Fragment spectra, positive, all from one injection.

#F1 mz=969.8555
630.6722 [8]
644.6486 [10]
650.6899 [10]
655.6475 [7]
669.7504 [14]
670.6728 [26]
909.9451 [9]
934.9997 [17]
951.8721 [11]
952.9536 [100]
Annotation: Best ion formula, uncertain: C61H113N2O6+. Another ion of the same compound would help confirm this. Some main peaks are unassigned, so the spectrum may be mixed. Retention 1708 s.

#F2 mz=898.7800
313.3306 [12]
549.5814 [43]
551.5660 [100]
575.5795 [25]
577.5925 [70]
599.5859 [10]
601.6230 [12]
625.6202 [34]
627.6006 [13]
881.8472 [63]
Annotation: Best ion formula, uncertain: C57H104NO6+. A better scan would help confirm this. Retention 1670 s.

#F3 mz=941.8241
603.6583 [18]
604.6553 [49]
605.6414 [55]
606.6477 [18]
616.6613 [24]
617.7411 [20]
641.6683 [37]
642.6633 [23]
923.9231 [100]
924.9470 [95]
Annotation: Best ion formula, uncertain: C59H109N2O6+. Another ion of the same compound would help confirm this. Retention 1680 s.

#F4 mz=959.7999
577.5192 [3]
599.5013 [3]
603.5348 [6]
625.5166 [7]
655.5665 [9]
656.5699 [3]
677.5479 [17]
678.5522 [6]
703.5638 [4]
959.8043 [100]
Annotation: Best ion formula, uncertain: C61H108NaO6+. Retention 1710 s.
Assigned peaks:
  m/z 577.5192 C37H69O4+
  m/z 603.5348 C39H71O4+
  m/z 655.5665 C43H75O4+
  m/z 703.5638 C45H76NaO4+
  m/z 959.8043 precursor

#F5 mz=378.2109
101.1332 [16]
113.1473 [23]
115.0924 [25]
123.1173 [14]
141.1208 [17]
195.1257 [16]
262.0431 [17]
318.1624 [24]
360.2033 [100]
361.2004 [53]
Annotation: By mass alone: 123.1173 C9H15+. No confident formula. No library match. Retention 1941 s.

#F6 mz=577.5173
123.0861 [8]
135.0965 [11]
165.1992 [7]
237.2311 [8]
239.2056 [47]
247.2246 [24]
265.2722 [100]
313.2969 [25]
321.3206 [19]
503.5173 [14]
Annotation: Ion formula C37H69O4+; adduct and structure open. A better scan would help confirm this. Retention 1727 s.

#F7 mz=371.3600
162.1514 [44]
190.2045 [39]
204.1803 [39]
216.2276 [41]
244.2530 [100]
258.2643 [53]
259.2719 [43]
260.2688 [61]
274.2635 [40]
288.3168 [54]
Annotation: No confident formula. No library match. Retention 1763 s.

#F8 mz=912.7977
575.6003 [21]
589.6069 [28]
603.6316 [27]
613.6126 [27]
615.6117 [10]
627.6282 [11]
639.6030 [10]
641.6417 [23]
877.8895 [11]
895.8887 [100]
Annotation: Best ion formula, uncertain: C58H106NO6+. Some main peaks are unassigned, so the spectrum may be mixed. Retention 1668 s.

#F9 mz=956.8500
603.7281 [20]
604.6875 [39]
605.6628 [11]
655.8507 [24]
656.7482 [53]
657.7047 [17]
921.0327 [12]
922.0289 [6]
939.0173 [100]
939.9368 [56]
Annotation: Best ion formula, uncertain: C61H112NO6+. What was isolated is the M+2 isotope of that ion. Retention 1705 s.

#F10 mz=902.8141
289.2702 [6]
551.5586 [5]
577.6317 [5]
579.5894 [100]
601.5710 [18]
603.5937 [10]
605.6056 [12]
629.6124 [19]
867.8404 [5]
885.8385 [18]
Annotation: Ion formula C57H108NO6+; adduct and structure open. A better scan would help confirm this. Retention 1716 s.

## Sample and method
Species: Homo sapiens
Acquired on: LTQ Orbitrap Velos
Study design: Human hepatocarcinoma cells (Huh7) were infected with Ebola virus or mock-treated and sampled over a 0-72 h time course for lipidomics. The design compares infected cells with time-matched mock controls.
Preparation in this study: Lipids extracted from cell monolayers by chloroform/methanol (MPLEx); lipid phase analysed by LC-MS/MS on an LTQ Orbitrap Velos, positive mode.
Extract: chloroform/methanol lipid phase (MPLEx)
Method: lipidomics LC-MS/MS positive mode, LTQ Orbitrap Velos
Time: 48 h
Treatment: Ebola virus infection
Material: hepatocarcinoma cell line cells
Dataset: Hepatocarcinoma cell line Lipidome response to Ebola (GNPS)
Keywords: omics, lipidomics, Ebola
Accession: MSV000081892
